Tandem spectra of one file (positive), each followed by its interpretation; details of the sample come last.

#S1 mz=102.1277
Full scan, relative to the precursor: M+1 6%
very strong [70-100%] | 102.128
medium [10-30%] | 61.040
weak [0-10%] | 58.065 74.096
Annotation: Ion formula C6H16N+; adduct and structure open. Retention 8.2 min. Energy setting: 35.

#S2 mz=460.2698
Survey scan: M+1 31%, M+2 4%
very strong [70-100%] | 119.085
strong [30-70%] | 135.080
weak [0-10%] | 69.033 111.044 120.089 129.055 136.084 147.065
Annotation: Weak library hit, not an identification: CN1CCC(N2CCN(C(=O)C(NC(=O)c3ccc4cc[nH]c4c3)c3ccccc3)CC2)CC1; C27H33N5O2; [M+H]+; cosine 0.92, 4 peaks. Formula candidates: C26H38NO6+ 0.88. Under C26H38NO6+: fragments: 135.080 C9H11O+, 129.055 C6H9O3+, 119.085 C9H11+, 69.033 C4H5O+. Retention 8.3 min. Energy setting: 35.

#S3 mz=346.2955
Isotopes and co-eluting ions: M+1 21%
very strong [70-100%] | 73.028 [C3H5O2+]
strong [30-70%] | 346.295 [precursor]
medium [10-30%] | 298.274 [C18H36NO2+ (CH4O2 lost)]
weak [0-10%] | 57.070 [C4H9+] 71.086 74.032 88.076 104.071 [C4H10NO2+] 132.066 146.081 150.076 [C5H12NO4+] 256.228 [C15H30NO2+ (C4H10O2 lost)] 256.263 [C16H34NO+ (C3H6O3 lost)] 270.280 274.274 284.258 284.295 [C18H38NO+ (CH2O3 lost)] 299.277
Annotation: Ion formula probably C19H40NO4+. A better scan would help confirm this. Estimated probability 0.84. Retention 8.2 min. Energy setting: 35.

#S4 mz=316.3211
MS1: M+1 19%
very strong [70-100%] | 316.321 [precursor]
weak [0-10%] | 57.070 [C4H9+] 62.930 70.065 [C4H8N+] 85.028 86.060 [C4H8NO+] 88.076 [C4H10NO+] 106.086 [C4H12NO2+] 107.086 [C8H11+] 113.060 254.283 [C17H36N+ (C2H6O2 lost)] 298.311 [C19H40NO+ (H2O lost)] 299.314
Annotation: Tentatively 2-[2-hydroxyethyl(pentadecyl)amino]ethanol, CCCCCCCCCCCCCCCN(CCO)CCO or a related isomer (C19H41NO2, [M+H]+). Estimated probability 0.51. Retention 8.2 min. Energy setting: 35.
Chance of each structure: 2-[2-hydroxyethyl(pentadecyl)amino]ethanol, CCCCCCCCCCCCCCCN(CCO)CCO as [M+H]+ 0.51; FA 19:0, CCCCCCCCCCCCCCCCCCC(=O)O as [M+NH4]+ 0.04; none of these 0.45

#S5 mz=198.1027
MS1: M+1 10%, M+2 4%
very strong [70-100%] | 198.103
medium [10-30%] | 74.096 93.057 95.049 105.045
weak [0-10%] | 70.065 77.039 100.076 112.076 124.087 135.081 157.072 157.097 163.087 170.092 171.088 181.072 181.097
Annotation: Ion C12H12N3+, likely [M+H]+ of C12H11N3; structure open. Retention 8.2 min. Energy setting: 35.

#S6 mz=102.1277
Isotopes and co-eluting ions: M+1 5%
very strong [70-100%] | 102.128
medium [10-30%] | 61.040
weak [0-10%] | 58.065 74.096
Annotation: Ion formula C6H16N+; adduct and structure open. Retention 8.3 min. Energy setting: 35.

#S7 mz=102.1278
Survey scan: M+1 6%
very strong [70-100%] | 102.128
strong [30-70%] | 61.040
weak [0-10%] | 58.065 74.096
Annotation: Ion formula C6H16N+; adduct and structure open. Retention 8.2 min. Energy setting: 35.

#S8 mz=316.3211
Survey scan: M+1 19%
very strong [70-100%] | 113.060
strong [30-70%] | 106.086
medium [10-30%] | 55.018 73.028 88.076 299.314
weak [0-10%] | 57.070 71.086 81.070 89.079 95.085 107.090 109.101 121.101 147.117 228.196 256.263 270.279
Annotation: Ion formula C19H42NO2+; adduct and structure open. Retention 8.2 min. Energy setting: 35.

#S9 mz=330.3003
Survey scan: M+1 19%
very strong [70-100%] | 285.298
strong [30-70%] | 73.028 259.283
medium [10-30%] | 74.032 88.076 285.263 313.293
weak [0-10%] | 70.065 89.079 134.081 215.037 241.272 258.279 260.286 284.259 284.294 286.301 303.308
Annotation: Ion formula probably C19H40NO3+. Some main peaks are unassigned, so the spectrum may be mixed. Retention 8.2 min. Energy setting: 35.

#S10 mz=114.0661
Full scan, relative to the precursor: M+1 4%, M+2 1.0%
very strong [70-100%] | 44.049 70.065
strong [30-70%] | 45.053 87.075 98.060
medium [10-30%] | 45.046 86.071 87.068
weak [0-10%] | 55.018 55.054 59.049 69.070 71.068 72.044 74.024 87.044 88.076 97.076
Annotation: Ion C4H8N3O+, likely [M+H]+ of C4H7N3O; structure open. Retention 8.2 min. Energy setting: 35.

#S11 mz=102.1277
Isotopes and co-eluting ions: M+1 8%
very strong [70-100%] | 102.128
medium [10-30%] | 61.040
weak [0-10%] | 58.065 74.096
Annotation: Ion formula C6H16N+; adduct and structure open. Retention 8.2 min. Energy setting: 35.

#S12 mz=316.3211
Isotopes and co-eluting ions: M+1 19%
very strong [70-100%] | 316.321 [precursor]
medium [10-30%] | 106.086 [C4H12NO2+]
weak [0-10%] | 57.070 [C4H9+] 70.065 [C4H8N+] 71.085 [C5H11+] 85.101 [C6H13+] 88.076 [C4H10NO+] 107.090 113.060 270.242 298.311 [C19H40NO+ (H2O lost)] 299.314
Annotation: Tentatively 2-[2-hydroxyethyl(pentadecyl)amino]ethanol, CCCCCCCCCCCCCCCN(CCO)CCO or a related isomer (C19H41NO2, [M+H]+). Estimated probability 0.52. Retention 8.2 min. Energy setting: 35.
Chance of each structure: 2-[2-hydroxyethyl(pentadecyl)amino]ethanol, CCCCCCCCCCCCCCCN(CCO)CCO as [M+H]+ 0.52; FA 19:0, CCCCCCCCCCCCCCCCCCC(=O)O as [M+NH4]+ 0.04; none of these 0.44

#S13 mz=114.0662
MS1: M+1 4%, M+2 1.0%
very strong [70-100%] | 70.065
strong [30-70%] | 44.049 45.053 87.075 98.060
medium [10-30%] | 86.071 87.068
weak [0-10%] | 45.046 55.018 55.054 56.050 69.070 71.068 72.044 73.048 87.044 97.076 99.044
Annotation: Ion C4H8N3O+, likely [M+H]+ of C4H7N3O; structure open. Retention 8.2 min. Energy setting: 35.

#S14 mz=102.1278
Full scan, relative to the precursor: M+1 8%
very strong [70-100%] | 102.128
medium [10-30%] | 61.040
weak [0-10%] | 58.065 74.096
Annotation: Ion formula C6H16N+; adduct and structure open. Retention 8.2 min. Energy setting: 35.

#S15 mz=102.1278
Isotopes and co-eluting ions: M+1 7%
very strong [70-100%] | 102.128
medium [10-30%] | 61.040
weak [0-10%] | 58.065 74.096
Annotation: Ion formula C6H16N+; adduct and structure open. Retention 8.2 min. Energy setting: 35.

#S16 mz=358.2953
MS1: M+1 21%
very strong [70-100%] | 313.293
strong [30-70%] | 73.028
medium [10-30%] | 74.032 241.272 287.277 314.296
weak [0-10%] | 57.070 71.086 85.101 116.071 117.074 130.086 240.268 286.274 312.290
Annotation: Small ions: 116.071 C5H10NO2+, 73.028 C3H5O2+. Retention 8.3 min. Energy setting: 35.

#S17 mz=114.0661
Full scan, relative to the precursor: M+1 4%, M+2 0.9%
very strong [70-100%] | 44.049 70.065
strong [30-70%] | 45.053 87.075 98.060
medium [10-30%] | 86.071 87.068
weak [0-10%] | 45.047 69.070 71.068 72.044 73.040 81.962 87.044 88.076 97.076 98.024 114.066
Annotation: Ion C4H8N3O+, likely [M+H]+ of C4H7N3O; structure open. Retention 8.2 min. Energy setting: 35.

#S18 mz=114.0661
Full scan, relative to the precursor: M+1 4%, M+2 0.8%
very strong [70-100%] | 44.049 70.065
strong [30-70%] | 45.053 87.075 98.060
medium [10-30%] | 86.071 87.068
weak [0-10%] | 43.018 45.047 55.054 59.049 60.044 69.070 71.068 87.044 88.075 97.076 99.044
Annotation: Ion C4H8N3O+, likely [M+H]+ of C4H7N3O; structure open. Retention 8.3 min. Energy setting: 35.

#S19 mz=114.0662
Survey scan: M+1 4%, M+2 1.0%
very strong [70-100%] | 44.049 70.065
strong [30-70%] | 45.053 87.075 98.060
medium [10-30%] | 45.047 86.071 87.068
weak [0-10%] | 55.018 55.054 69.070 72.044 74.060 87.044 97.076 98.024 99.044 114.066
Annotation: Ion C4H8N3O+, likely [M+H]+ of C4H7N3O; structure open. Retention 8.2 min. Energy setting: 35.

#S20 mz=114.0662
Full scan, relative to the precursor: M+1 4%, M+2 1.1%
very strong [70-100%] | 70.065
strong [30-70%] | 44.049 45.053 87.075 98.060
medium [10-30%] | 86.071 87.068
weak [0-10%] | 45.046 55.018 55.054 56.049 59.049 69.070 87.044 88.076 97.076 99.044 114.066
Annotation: Ion C4H8N3O+, likely [M+H]+ of C4H7N3O; structure open. Retention 8.2 min. Energy setting: 35.

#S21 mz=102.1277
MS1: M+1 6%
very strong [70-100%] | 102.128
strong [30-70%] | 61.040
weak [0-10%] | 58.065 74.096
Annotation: Ion formula C6H16N+; adduct and structure open. Retention 8.2 min. Energy setting: 35.

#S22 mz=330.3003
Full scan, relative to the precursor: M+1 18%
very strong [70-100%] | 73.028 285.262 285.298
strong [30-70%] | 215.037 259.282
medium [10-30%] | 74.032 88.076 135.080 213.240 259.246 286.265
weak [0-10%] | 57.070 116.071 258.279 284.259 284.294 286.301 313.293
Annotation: Ion formula probably C19H40NO3+. Some main peaks are unassigned, so the spectrum may be mixed. Retention 8.2 min. Energy setting: 35.

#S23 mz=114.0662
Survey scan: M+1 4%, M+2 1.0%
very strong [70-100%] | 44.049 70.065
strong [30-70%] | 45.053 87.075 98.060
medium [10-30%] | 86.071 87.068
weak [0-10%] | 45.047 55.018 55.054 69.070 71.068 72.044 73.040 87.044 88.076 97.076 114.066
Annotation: Ion C4H8N3O+, likely [M+H]+ of C4H7N3O; structure open. Retention 8.2 min. Energy setting: 35.

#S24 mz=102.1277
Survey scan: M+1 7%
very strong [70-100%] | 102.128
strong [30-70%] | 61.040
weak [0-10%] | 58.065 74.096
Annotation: Ion formula C6H16N+; adduct and structure open. Retention 8.1 min. Energy setting: 35.

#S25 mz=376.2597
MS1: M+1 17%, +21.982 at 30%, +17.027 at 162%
very strong [70-100%] | 376.260 [precursor]
weak [0-10%] | 57.070 [C4H9+] 73.028 [C3H5O2+] 81.070 [C6H9+] 114.066 [C4H8N3O+] 119.086 [C9H11+] 133.065 [C9H9O+] 209.129 [C11H17N2O2+] 274.180 [C17H24NO2+] 292.202 [C16H26N3O2+ (C5H8O lost)] 293.186 [C16H25N2O3+ (C5H9N lost)] 293.205 294.189 302.186 [C17H24N3O2+ (C4H10O lost)] 303.190 306.153 314.296 358.249 [C21H32N3O2+ (H2O lost)]
Annotation: Ion formula probably C21H34N3O3+. Estimated probability 0.77. Retention 8.2 min. Energy setting: 35.

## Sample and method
MS platform: Thermo Orbitrap Exploris 480
Study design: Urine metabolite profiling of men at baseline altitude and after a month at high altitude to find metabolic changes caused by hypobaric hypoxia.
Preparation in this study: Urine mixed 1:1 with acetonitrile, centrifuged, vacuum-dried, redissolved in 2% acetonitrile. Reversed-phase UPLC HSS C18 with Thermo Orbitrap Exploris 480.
Sample metadata: run type: pooled QC; material: Urine; sample source: Solvent Mixture; chromatography: Reversed phase; ACQUITY UPLC HSS C18 (100 x 2.1mm,1.8um)
Dataset: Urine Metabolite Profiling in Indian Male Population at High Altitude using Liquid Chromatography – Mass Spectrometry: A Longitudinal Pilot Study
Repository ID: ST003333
